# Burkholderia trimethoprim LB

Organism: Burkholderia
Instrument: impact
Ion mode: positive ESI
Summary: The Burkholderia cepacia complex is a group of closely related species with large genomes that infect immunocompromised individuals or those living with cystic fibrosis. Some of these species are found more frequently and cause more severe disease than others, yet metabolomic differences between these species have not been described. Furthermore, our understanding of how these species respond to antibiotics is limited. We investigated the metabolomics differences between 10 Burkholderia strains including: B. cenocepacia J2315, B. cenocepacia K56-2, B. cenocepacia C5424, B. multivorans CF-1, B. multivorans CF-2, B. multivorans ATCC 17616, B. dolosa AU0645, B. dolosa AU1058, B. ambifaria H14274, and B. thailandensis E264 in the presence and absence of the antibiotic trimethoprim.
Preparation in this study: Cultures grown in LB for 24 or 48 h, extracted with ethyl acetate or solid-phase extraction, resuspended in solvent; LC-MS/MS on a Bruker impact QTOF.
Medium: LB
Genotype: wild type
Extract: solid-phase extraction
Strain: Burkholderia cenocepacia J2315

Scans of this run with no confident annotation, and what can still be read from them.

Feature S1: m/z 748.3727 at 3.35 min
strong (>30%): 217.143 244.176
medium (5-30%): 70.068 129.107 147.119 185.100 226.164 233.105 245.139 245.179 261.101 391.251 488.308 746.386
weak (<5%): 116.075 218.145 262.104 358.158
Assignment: Composition C35H54N7O9S+; not identified further. A better scan would help confirm this.

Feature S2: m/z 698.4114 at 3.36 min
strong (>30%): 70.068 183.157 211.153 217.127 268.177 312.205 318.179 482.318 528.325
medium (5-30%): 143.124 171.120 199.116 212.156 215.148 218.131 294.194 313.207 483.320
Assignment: Best ion formula, uncertain: C32H56N7O10+. A better scan would help confirm this.

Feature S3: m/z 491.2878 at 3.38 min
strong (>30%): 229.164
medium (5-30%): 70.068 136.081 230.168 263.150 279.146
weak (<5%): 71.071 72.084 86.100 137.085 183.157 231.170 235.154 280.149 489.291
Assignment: Composition C25H39N4O6+; not identified further. A better scan would help confirm this.

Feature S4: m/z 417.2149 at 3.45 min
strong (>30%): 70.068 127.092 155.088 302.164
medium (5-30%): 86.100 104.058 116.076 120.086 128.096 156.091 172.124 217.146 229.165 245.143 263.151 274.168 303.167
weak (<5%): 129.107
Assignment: Ion C21H29N4O5+, likely [M+H]+ of C21H28N4O5; structure open. Much of the strong signal is not assigned to this ion.

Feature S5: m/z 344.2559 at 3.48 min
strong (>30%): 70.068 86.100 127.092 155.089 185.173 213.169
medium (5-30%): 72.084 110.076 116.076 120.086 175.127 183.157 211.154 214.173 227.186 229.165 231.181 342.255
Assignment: Best ion formula, uncertain: C17H34N3O4+. The call may need more than this one scan. Much of the strong signal is not assigned to this ion.

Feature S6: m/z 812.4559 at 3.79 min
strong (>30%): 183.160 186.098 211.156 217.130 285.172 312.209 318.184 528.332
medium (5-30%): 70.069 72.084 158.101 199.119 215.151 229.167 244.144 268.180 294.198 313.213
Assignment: Best ion formula, uncertain: C36H62N9O12+. A better scan would help confirm this.
Peak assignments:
294.198 C19H24N3+
217.130 C8H17N4O3+
215.151 C9H19N4O2+
211.156 C10H19N4O+

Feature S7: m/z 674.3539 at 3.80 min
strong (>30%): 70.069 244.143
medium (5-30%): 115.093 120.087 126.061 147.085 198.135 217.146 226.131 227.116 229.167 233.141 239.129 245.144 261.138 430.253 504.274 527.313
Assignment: Likely CC(C)C(NC(=O)C(CO)NC(=O)C(CCC(N)=O)NC(=O)C1CCCN1C(=O)C1CCCN1C(=O)C(N)Cc1ccccc1)C(=O)O or a close isomer (C32H47N7O9, [M+H]+). Likely class: Polypeptides. A better scan would help confirm this.
Peak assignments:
430.253 C15H36N5O9+
239.129 C13H19O4+
233.141 C14H19NO2+•
226.131 C9H16N5O2+
198.135 C8H16N5O+
Candidates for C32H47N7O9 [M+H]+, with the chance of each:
CC(C)C(NC(=O)C(CO)NC(=O)C(CCC(N)=O)NC(=O)C1CCCN1C(=O)C1CCCN1C(=O)C(N)Cc1ccccc1)C(=O)O: 0.72
other: 0.28

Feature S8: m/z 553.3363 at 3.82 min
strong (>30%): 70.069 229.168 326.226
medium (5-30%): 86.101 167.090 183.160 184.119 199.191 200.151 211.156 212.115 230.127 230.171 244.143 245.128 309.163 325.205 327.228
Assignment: Ion C26H45N6O7+, likely [M+H]+ of C26H44N6O7; structure open. Likely class: Polypeptides. A better scan would help confirm this.
Peak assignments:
326.226 C22H30O2+•
211.156 C10H19N4O+
200.151 C8H18N5O+

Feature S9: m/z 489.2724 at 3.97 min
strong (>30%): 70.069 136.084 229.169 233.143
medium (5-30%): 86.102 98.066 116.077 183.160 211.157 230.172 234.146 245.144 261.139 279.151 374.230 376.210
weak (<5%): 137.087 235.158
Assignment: Tentatively CC(C)CC(N)C(=O)N1CCCC1C(=O)NC(Cc1ccc(O)cc1)C(=O)N1CCCC1C(=O)O or a related isomer (C25H36N4O6, [M+H]+). Likely class: Polypeptides. A better scan would help confirm this.
Peak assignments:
374.230 C17H32N3O6+
261.139 C18H17N2+
233.143 C14H19NO2+•
211.157 C10H19N4O+
183.160 C9H19N4+
Candidates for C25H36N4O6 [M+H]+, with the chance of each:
CC(C)CC(N)C(=O)N1CCCC1C(=O)NC(Cc1ccc(O)cc1)C(=O)N1CCCC1C(=O)O: 0.10
other: 0.90

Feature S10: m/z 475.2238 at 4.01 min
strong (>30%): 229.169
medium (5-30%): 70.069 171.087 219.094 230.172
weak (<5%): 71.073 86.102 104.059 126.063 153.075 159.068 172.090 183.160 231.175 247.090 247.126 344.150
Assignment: Composition C20H35N4O7S+; not identified further. A better scan would help confirm this.

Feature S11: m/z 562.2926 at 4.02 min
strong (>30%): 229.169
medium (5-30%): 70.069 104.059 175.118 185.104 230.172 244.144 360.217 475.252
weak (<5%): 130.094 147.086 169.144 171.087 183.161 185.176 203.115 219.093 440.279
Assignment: Ion C24H44N5O8S+, likely [M+H]+ of C24H43N5O8S; structure open. A better scan would help confirm this.
Peak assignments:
360.217 C21H30NO4+
244.144 C14H18N3O+
203.115 C7H15N4O3+
185.104 C7H13N4O2+
Candidates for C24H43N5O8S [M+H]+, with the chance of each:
CSCCC(NC(=O)C(NC(=O)C(N)C(C)O)C(C)O)C(=O)N1CCCC1C(=O)NC(CC(C)C)C(=O)O (in silico): 0.06
CCC(C)C(NC(=O)C1CCCN1C(=O)C(CCSC)NC(=O)C(NC(=O)C(N)C(C)O)C(C)O)C(=O)O (in silico): 0.04
other: 0.90

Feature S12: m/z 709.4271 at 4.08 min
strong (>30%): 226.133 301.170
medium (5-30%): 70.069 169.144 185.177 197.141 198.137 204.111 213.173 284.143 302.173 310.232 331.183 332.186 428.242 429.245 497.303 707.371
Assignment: Best ion formula, uncertain: C33H57N8O9+. A better scan would help confirm this.
Peak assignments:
497.303 C29H41N2O5+
331.183 C10H27N4O8+
301.170 C21H21N2+
197.141 C9H17N4O+
185.177 C9H21N4+

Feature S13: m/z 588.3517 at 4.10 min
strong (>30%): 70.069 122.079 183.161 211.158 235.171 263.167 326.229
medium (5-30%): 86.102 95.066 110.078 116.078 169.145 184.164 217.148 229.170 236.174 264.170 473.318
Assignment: Best ion formula, uncertain: C29H46N7O6+. A better scan would help confirm this.
Peak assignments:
326.229 C13H32N3O6+
263.167 C19H21N+•
235.171 C15H23O2+
183.161 C9H19N4+
169.145 C8H17N4+

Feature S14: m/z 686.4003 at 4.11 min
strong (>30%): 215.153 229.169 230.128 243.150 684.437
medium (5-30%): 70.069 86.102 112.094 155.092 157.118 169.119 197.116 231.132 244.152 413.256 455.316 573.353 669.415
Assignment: Ion C33H52N9O7+, likely [M+H]+ of C33H51N9O7; structure open. A better scan would help confirm this.
Peak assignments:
573.353 C28H45N8O5+
243.150 C15H19N2O+
230.128 C11H14N6+•
197.116 C7H13N6O+
169.119 C6H13N6+
Candidates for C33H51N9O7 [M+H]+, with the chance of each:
CCC(C)C(NC(=O)C1CCCN1C(=O)C(Cc1ccccc1)NC(=O)C1CCCN1C(=O)CNC(=O)C(N)CCCNC(=N)N)C(=O)O: 0.38
other: 0.62

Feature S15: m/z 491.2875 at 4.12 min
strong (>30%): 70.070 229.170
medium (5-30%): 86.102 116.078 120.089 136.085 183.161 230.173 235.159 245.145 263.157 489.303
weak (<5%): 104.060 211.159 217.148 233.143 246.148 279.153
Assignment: Ion C25H39N4O6+, likely [M+H]+ of C25H38N4O6; structure open. A better scan would help confirm this.
Peak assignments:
183.161 C9H19N4+
Candidates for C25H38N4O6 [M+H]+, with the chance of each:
tyrosyl-l-valyl-l-prolyl-l-leucine, CC(C)CC(NC(=O)C1CCCN1C(=O)C(NC(=O)C(N)Cc1ccc(O)cc1)C(C)C)C(=O)O: 0.13
CCC(C)C(NC(=O)C1CCCN1C(=O)C(NC(=O)C(N)Cc1ccc(O)cc1)C(C)C)C(=O)O (in silico): 0.04
other: 0.83

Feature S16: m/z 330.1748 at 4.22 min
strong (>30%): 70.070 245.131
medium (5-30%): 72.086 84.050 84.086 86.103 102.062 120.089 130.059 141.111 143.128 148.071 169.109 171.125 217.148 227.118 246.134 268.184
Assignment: By mass alone: 171.125 C7H15N4O+.

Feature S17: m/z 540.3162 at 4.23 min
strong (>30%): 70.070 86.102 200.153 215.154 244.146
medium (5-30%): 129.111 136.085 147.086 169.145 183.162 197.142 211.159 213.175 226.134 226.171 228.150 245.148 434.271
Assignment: By mass alone: 169.145 C8H17N4+.

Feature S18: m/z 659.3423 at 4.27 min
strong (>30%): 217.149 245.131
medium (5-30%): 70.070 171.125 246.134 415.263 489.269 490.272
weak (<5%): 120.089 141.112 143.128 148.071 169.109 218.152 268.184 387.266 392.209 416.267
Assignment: Composition C32H47N6O9+; not identified further. A better scan would help confirm this.

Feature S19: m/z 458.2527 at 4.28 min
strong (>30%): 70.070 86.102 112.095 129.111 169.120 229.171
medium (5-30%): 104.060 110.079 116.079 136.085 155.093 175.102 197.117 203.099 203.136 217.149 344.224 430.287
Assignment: Best ion formula, uncertain: C22H32N7O4+. A better scan would help confirm this.

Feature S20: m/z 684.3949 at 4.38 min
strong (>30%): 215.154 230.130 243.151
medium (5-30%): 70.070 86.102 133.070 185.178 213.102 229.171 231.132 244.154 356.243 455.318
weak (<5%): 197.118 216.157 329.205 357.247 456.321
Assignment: Ion C31H54N7O10+, likely [M+H]+ of C31H53N7O10; structure open. Likely class: Carboxylic acids and derivatives. A better scan would help confirm this.
Peak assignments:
329.205 C11H29N4O7+
230.130 C13H16N3O+
215.154 C14H19N2+

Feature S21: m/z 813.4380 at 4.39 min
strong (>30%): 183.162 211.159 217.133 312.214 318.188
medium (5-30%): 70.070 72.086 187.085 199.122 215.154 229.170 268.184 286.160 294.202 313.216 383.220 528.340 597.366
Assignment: Ion C36H61N8O13+, likely [M+H]+ of C36H60N8O13; structure open. A better scan would help confirm this.
Peak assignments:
312.214 C12H30N3O6+
286.160 C21H20N+
217.133 C13H17N2O+
215.154 C14H19N2+
183.162 C9H19N4+

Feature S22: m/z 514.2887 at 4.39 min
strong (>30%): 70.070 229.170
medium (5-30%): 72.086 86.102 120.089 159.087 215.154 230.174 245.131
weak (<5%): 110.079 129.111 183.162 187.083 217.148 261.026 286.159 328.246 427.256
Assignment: Ion C23H40N5O8+, likely [M+H]+ of C23H39N5O8; structure open. A better scan would help confirm this.
Peak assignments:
187.083 C6H11N4O3+
183.162 C9H19N4+
159.087 C5H11N4O2+

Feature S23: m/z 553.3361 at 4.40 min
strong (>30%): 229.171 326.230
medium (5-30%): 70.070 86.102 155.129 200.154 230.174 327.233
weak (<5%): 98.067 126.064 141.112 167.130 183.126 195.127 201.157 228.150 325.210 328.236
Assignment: Ion C26H45N6O7+, likely [M+H]+ of C26H44N6O7; structure open. Likely class: Polypeptides. A better scan would help confirm this.
Peak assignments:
326.230 C13H32N3O6+
325.210 C12H29N4O6+
155.129 C7H15N4+

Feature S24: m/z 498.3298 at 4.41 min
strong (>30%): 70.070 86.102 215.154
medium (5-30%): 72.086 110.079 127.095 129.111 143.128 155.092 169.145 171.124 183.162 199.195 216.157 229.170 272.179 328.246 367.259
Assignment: Composition C24H44N5O6+; not identified further. A better scan would help confirm this.

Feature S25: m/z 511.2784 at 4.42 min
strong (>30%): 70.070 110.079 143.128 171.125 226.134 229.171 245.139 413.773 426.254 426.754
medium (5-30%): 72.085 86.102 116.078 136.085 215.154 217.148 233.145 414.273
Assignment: By mass alone: 171.125 C7H15N4O+.
